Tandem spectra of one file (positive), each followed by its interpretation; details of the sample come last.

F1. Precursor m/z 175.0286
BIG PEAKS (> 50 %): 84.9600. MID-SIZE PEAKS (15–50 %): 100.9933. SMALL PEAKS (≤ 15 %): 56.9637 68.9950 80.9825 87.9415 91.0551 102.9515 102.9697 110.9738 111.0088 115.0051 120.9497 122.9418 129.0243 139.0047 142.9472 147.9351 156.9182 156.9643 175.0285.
Reads as inorganic or metal-containing ion. Retention time: 2.7 min.

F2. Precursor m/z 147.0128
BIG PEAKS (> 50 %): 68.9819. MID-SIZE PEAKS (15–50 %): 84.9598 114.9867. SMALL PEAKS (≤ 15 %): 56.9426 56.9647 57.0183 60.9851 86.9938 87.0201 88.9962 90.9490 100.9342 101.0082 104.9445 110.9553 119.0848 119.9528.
Reads as inorganic or metal-containing ion. Retention time: 3.0 min.

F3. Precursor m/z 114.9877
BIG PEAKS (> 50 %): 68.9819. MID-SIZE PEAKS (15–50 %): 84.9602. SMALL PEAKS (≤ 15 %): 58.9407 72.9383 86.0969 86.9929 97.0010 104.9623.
Reads as inorganic or metal-containing ion. Retention time: 3.0 min.

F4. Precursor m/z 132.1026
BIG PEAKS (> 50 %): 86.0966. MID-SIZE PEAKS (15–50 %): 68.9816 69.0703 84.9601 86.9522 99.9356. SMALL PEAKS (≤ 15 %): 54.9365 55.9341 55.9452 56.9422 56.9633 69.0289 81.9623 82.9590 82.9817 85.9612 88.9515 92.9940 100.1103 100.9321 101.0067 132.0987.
Likely formula C6H13NO2 ([M+H]+, ion C6H14NO2+). Much of the strong signal is not assigned to this ion. Retention time: 2.8 min.

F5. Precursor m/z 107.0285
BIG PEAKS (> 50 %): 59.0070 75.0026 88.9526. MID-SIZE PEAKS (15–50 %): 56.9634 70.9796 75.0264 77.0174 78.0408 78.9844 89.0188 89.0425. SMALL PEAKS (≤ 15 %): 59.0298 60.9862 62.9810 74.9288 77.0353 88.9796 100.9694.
Precursor loses H2O to 89.0188, CH2O to 77.0174, CH4O to 75.0026, C2H6O to 60.9862. Retention time: 3.1 min.

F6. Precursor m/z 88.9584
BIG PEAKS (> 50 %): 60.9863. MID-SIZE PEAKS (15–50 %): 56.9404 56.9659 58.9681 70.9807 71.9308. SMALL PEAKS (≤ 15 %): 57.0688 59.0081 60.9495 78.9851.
Reads as inorganic or metal-containing ion. Retention time: 2.9 min.

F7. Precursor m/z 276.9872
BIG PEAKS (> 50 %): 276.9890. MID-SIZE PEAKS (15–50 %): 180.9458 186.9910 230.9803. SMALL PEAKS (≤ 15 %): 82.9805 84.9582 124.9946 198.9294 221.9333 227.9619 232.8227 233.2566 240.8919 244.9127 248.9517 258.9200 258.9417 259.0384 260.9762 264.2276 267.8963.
Reads as inorganic or metal-containing ion. This scan alone may not settle the call. Retention time: 2.9 min.

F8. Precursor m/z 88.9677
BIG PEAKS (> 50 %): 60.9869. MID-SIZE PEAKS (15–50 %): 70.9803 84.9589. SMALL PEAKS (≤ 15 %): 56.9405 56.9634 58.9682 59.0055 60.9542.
Reads as inorganic or metal-containing ion. Retention time: 3.0 min.

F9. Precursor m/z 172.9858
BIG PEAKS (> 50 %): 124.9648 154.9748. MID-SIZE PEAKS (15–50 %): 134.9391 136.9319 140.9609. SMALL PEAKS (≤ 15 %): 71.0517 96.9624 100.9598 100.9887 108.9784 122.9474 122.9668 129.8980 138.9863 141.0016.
Reads as inorganic or metal-containing ion. Retention time: 3.1 min.

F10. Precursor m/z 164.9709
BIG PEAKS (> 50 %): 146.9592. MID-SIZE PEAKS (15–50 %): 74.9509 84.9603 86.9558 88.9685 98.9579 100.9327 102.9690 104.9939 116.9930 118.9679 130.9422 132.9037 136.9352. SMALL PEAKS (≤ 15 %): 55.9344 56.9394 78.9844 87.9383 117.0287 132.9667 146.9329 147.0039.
Ion formula probably C3H2ClN2O4+. Retention time: 2.7 min.

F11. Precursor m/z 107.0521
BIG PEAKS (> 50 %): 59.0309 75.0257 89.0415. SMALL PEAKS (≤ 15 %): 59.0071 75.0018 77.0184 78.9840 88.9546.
Ion formula probably C4H11OS+. Retention time: 3.2 min.
Structure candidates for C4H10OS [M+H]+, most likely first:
Methionol, CSCCCO (0.35)
none of these (0.65)
Peaks:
89.0415: C4H9S+ (loss of H2O)
75.0257: C3H7S+ (loss of CH4O)

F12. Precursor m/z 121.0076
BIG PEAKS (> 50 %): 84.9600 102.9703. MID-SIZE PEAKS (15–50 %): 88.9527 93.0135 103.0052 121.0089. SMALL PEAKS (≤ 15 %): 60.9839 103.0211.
Reads as inorganic or metal-containing ion. Retention time: 3.1 min.

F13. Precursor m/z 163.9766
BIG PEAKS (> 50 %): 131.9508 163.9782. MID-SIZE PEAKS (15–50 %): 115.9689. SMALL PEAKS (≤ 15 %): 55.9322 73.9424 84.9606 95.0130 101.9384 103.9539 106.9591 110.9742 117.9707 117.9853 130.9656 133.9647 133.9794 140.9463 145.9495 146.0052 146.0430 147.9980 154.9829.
Reads as inorganic or metal-containing ion. Retention time: 3.0 min.

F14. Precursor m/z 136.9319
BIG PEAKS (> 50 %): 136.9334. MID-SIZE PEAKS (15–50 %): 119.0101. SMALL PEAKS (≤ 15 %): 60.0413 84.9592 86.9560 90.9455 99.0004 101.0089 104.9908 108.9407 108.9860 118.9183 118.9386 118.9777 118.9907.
Reads as inorganic or metal-containing ion. This scan alone may not settle the call. Retention time: 3.0 min.

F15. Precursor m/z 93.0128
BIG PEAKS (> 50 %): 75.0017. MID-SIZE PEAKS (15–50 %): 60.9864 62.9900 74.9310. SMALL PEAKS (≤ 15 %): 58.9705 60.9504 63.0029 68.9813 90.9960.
Ion formula probably CH5N2OS+. This scan alone may not settle the call. Retention time: 3.1 min.
Structure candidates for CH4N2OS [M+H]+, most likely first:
hydroxythiourea, NC(=S)NO (0.08)
diazenyl-methyl-oxidosulfanium, C[S+]([O-])N=N (0.05)
hydroxy (1E)-N-aminomethanimidothioate, NN=CSO (0.03)
none of these (0.84)

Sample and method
Acquired on: 6545 Q-TOF LC/MS
Run type: blank
Dataset: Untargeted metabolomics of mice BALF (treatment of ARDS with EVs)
